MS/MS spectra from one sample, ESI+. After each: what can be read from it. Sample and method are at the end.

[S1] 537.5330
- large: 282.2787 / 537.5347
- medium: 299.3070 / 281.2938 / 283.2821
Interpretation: [M+H]+ of C34H68N2O2; a weak lead is N-[2-(hexadecanoylamino)ethyl]hexadecanamide, CCCCCCCCCCCCCCCC(=O)NCCNC(=O)CCCCCCCCCCCCCCC or something close to it. Estimated probability 0.66. RT = 854 s.
Peak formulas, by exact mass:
  281.2938 C18H37N2+
  282.2787 C18H36NO+
  299.3070 C18H39N2O+
  537.5347 C34H69N2O2+ (precursor)
Ranked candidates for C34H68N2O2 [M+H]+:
  N-[2-(hexadecanoylamino)ethyl]hexadecanamide, CCCCCCCCCCCCCCCC(=O)NCCNC(=O)CCCCCCCCCCCCCCC (66%)
  none of these (34%)

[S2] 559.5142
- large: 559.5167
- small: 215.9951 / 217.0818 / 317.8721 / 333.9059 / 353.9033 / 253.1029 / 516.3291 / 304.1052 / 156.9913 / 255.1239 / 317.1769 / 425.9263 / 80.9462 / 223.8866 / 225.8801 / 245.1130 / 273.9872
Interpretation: The ion is C34H68N2NaO2+. This ion alone may not settle the call. RT = 852 s

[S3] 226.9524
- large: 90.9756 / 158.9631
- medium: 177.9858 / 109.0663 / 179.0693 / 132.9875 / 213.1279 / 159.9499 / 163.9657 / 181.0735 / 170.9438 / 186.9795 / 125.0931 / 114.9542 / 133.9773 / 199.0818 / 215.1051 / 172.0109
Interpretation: Likely salt cluster ion: C3H3O6Na4+. A better scan would help confirm this. Estimated probability 0.95. RT = 864 s

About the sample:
Species: Citrus medica
Acquired on: maXis 4G
Extract: ethanol
Material: leaf
Strain: Citron
Dataset: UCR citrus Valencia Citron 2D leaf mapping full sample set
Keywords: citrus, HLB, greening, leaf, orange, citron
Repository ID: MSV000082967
